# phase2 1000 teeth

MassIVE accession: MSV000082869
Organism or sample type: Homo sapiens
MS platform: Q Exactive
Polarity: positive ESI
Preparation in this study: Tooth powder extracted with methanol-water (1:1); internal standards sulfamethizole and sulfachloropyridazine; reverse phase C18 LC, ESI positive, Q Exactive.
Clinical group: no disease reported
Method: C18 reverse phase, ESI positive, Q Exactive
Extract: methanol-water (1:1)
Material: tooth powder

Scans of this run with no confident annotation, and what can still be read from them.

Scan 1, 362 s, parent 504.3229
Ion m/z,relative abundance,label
487.296,238,C29H44O4P+
431.234,383,C25H36O4P+
375.172,999,C21H28O4P+
319.109,447,C17H20O4P+
263.046,210,C13H12O4P+
ID: [M+NH4]+ of C29H43O4P; best candidate, uncertain: CC(C)(C)c1cc2c(c(C(C)(C)C)c1)OP(=O)(O)Oc1c(cc(C(C)(C)C)cc1C(C)(C)C)C2.
Possible structures for C29H43O4P [M+NH4]+ (probability): CC(C)(C)c1cc2c(c(C(C)(C)C)c1)OP(=O)(O)Oc1c(cc(C(C)(C)C)cc1C(C)(C)C)C2 (0.63) | not listed (0.37)

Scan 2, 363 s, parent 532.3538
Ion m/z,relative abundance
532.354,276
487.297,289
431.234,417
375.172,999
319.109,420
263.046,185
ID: Mass differences fit C2H7N to 487.297. Formula candidates: C31H51NO4P+ (score 0.36, explains 100%). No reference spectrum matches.

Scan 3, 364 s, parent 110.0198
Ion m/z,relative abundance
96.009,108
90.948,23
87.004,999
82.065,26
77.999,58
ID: Probably not a sample metabolite as such: magnesium adduct ion, MgC2H4N3O+.

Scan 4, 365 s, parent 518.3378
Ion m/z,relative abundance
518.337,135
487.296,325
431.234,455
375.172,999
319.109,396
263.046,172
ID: Mass differences fit CH5N to 487.296. Formula candidates: C30H49NO4P+ (score 0.33, explains 100%). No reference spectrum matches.

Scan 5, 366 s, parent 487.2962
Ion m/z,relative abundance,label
487.296,25,precursor
431.234,217,C25H36O4P+
375.172,999,C21H28O4P+
319.109,495,C17H20O4P+
263.046,367,C13H12O4P+
ID: [M+H]+ of C29H43O4P; best candidate, uncertain: CC(C)(C)c1cc2c(c(C(C)(C)C)c1)OP(=O)(O)Oc1c(cc(C(C)(C)C)cc1C(C)(C)C)C2. Class: Organic phosphoric acids and derivatives.
Possible structures for C29H43O4P [M+H]+ (probability): CC(C)(C)c1cc2c(c(C(C)(C)C)c1)OP(=O)(O)Oc1c(cc(C(C)(C)C)cc1C(C)(C)C)C2 (0.54) | CC(C)(C)c1ccc2c(C(C)(C)C)c1Cc1c(C(C)(C)C)ccc(c1C(C)(C)C)OP(=O)(O)O2 (0.04) | COP1(=O)Oc2c(cc(C(C)(C)C)cc2C(C)(C)C)-c2cc(C(C)(C)C)cc(C(C)(C)C)c2O1 (0.04) | CC(C)(C)c1cc2c(c(C(C)(C)C)c1)Cc1c(cc(C(C)(C)C)cc1C(C)(C)C)OP(=O)(O)O2 (0.04) | not listed (0.34)

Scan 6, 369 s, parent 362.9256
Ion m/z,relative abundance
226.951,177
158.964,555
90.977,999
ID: Likely inorganic or metal-containing ion.

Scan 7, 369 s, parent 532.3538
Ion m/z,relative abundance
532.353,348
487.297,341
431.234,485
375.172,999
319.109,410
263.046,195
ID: Mass differences fit C2H7N to 487.297. Formula candidates: C31H51NO4P+ (score 0.37, explains 100%). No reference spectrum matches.

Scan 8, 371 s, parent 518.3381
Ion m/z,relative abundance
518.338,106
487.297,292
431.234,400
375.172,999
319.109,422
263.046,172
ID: Mass differences fit CH5N to 487.297. Formula candidates: C30H49NO4P+ (score 0.36, explains 100%). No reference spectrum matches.

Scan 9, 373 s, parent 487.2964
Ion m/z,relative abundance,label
487.295,20,precursor
431.234,190,C25H36O4P+
375.172,999,C21H28O4P+
319.109,552,C17H20O4P+
263.046,407,C13H12O4P+
ID: [M+H]+ of C29H43O4P; best candidate, uncertain: CC(C)(C)c1cc2c(c(C(C)(C)C)c1)OP(=O)(O)Oc1c(cc(C(C)(C)C)cc1C(C)(C)C)C2. Class: Organic phosphoric acids and derivatives.
Possible structures for C29H43O4P [M+H]+ (probability): CC(C)(C)c1cc2c(c(C(C)(C)C)c1)OP(=O)(O)Oc1c(cc(C(C)(C)C)cc1C(C)(C)C)C2 (0.54) | CC(C)(C)c1ccc2c(C(C)(C)C)c1Cc1c(C(C)(C)C)ccc(c1C(C)(C)C)OP(=O)(O)O2 (0.04) | COP1(=O)Oc2c(cc(C(C)(C)C)cc2C(C)(C)C)-c2cc(C(C)(C)C)cc(C(C)(C)C)c2O1 (0.04) | CC(C)(C)c1cc2c(c(C(C)(C)C)c1)Cc1c(cc(C(C)(C)C)cc1C(C)(C)C)OP(=O)(O)O2 (0.04) | not listed (0.34)

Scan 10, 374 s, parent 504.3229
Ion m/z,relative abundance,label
487.297,292,C29H44O4P+
431.234,459,C25H36O4P+
375.172,999,C21H28O4P+
319.109,402,C17H20O4P+
263.046,189,C13H12O4P+
ID: [M+NH4]+ of C29H43O4P; best candidate, uncertain: CC(C)(C)c1cc2c(c(C(C)(C)C)c1)OP(=O)(O)Oc1c(cc(C(C)(C)C)cc1C(C)(C)C)C2.
Possible structures for C29H43O4P [M+NH4]+ (probability): CC(C)(C)c1cc2c(c(C(C)(C)C)c1)OP(=O)(O)Oc1c(cc(C(C)(C)C)cc1C(C)(C)C)C2 (0.63) | not listed (0.37)

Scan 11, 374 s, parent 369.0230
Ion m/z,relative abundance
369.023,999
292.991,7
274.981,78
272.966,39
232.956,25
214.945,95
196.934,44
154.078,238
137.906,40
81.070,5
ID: Likely inorganic or metal-containing ion.

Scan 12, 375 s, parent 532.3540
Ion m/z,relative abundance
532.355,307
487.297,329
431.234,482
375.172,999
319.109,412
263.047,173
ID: Mass differences fit C2H7N to 487.297. Formula candidates: C31H51NO4P+ (score 0.35, explains 100%). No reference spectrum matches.

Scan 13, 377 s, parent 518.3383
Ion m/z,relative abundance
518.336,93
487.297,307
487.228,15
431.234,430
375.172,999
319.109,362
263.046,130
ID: Mass differences fit CH5N to 487.297. Formula candidates: C30H49NO4P+ (score 0.32, explains 96%). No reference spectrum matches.

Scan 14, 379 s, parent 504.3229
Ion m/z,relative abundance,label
487.297,308,C29H44O4P+
431.234,474,C25H36O4P+
375.172,999,C21H28O4P+
319.109,433,C17H20O4P+
263.046,208,C13H12O4P+
ID: [M+NH4]+ of C29H43O4P; best candidate, uncertain: CC(C)(C)c1cc2c(c(C(C)(C)C)c1)OP(=O)(O)Oc1c(cc(C(C)(C)C)cc1C(C)(C)C)C2.
Possible structures for C29H43O4P [M+NH4]+ (probability): CC(C)(C)c1cc2c(c(C(C)(C)C)c1)OP(=O)(O)Oc1c(cc(C(C)(C)C)cc1C(C)(C)C)C2 (0.63) | not listed (0.37)

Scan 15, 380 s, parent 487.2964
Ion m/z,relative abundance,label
487.296,20,precursor
431.234,219,C25H36O4P+
375.172,999,C21H28O4P+
319.109,527,C17H20O4P+
263.047,384,C13H12O4P+
ID: [M+H]+ of C29H43O4P; best candidate, uncertain: CC(C)(C)c1cc2c(c(C(C)(C)C)c1)OP(=O)(O)Oc1c(cc(C(C)(C)C)cc1C(C)(C)C)C2. Class: Organic phosphoric acids and derivatives.
Possible structures for C29H43O4P [M+H]+ (probability): CC(C)(C)c1cc2c(c(C(C)(C)C)c1)OP(=O)(O)Oc1c(cc(C(C)(C)C)cc1C(C)(C)C)C2 (0.54) | CC(C)(C)c1ccc2c(C(C)(C)C)c1Cc1c(C(C)(C)C)ccc(c1C(C)(C)C)OP(=O)(O)O2 (0.04) | COP1(=O)Oc2c(cc(C(C)(C)C)cc2C(C)(C)C)-c2cc(C(C)(C)C)cc(C(C)(C)C)c2O1 (0.04) | CC(C)(C)c1cc2c(c(C(C)(C)C)c1)Cc1c(cc(C(C)(C)C)cc1C(C)(C)C)OP(=O)(O)O2 (0.04) | not listed (0.34)

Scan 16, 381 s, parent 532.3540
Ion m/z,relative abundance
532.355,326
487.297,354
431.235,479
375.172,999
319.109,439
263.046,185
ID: Mass differences fit C2H7N to 487.297. Formula candidates: C31H51NO4P+ (score 0.37, explains 100%). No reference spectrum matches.

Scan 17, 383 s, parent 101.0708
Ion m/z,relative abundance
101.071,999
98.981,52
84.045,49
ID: The ion is C4H9N2O+. A better scan would help confirm this.

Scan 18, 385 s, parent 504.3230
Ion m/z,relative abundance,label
487.297,295,C29H44O4P+
431.234,444,C25H36O4P+
375.172,999,C21H28O4P+
319.109,433,C17H20O4P+
263.046,184,C13H12O4P+
ID: [M+NH4]+ of C29H43O4P; best candidate, uncertain: CC(C)(C)c1cc2c(c(C(C)(C)C)c1)OP(=O)(O)Oc1c(cc(C(C)(C)C)cc1C(C)(C)C)C2.
Possible structures for C29H43O4P [M+NH4]+ (probability): CC(C)(C)c1cc2c(c(C(C)(C)C)c1)OP(=O)(O)Oc1c(cc(C(C)(C)C)cc1C(C)(C)C)C2 (0.63) | not listed (0.37)

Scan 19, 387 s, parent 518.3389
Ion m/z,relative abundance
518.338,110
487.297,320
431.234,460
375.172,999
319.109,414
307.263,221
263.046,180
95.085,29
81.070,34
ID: Mass differences fit CH5N to 487.297. Formula candidates: C30H49NO4P+ (score 0.39, explains 100%). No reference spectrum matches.

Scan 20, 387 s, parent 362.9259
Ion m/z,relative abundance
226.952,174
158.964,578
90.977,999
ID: Probably not a sample metabolite as such: salt cluster ion, C5H5O10Na6+.

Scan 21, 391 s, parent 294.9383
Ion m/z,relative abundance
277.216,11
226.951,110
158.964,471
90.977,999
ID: Likely inorganic or metal-containing ion.

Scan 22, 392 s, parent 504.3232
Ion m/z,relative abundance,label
487.297,316,C29H44O4P+
431.234,469,C25H36O4P+
375.172,999,C21H28O4P+
319.109,404,C17H20O4P+
263.047,212,C13H12O4P+
ID: [M+NH4]+ of C29H43O4P; best candidate, uncertain: CC(C)(C)c1cc2c(c(C(C)(C)C)c1)OP(=O)(O)Oc1c(cc(C(C)(C)C)cc1C(C)(C)C)C2.
Possible structures for C29H43O4P [M+NH4]+ (probability): CC(C)(C)c1cc2c(c(C(C)(C)C)c1)OP(=O)(O)Oc1c(cc(C(C)(C)C)cc1C(C)(C)C)C2 (0.63) | not listed (0.37)

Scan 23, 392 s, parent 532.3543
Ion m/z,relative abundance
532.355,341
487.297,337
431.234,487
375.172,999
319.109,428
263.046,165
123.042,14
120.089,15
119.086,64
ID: Ion formula probably C31H48NO6+. What was isolated is the M+2 isotope of that ion.

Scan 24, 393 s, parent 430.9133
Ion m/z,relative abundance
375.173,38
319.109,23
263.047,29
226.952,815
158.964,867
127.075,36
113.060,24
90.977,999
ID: Probably not a sample metabolite as such: salt cluster ion, C6H6O12Na7+.

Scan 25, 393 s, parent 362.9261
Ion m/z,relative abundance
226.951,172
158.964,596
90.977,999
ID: Probably not a sample metabolite as such: salt cluster ion, C5H5O10Na6+.

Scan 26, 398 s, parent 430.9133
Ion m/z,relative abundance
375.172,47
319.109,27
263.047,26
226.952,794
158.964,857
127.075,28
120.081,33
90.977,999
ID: Probably not a sample metabolite as such: salt cluster ion, C6H6O12Na7+.

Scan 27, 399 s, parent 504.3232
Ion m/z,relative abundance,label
487.297,323,C29H44O4P+
431.234,481,C25H36O4P+
375.172,999,C21H28O4P+
319.109,399,C17H20O4P+
263.046,176,C13H12O4P+
ID: [M+NH4]+ of C29H43O4P; best candidate, uncertain: CC(C)(C)c1cc2c(c(C(C)(C)C)c1)OP(=O)(O)Oc1c(cc(C(C)(C)C)cc1C(C)(C)C)C2.
Possible structures for C29H43O4P [M+NH4]+ (probability): CC(C)(C)c1cc2c(c(C(C)(C)C)c1)OP(=O)(O)Oc1c(cc(C(C)(C)C)cc1C(C)(C)C)C2 (0.63) | not listed (0.37)

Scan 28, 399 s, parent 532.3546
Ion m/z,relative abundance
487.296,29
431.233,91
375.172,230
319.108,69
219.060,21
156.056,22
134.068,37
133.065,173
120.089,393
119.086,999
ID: Ion formula probably C31H48NO6+. What was isolated is the M+2 isotope of that ion.

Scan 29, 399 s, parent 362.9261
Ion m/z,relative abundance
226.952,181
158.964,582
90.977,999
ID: Likely inorganic or metal-containing ion.

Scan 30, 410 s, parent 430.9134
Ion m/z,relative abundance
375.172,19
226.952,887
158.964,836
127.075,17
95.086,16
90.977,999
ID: Probably not a sample metabolite as such: salt cluster ion, C6H6O12Na7+.

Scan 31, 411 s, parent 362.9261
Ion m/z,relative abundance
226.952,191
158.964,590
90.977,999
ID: Likely inorganic or metal-containing ion.

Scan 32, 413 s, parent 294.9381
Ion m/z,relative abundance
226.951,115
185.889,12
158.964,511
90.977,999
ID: Likely inorganic or metal-containing ion.

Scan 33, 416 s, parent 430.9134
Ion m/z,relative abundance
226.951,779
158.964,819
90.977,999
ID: Probably not a sample metabolite as such: salt cluster ion, C6H6O12Na7+.

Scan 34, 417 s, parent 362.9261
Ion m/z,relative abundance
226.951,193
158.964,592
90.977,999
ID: Likely inorganic or metal-containing ion.
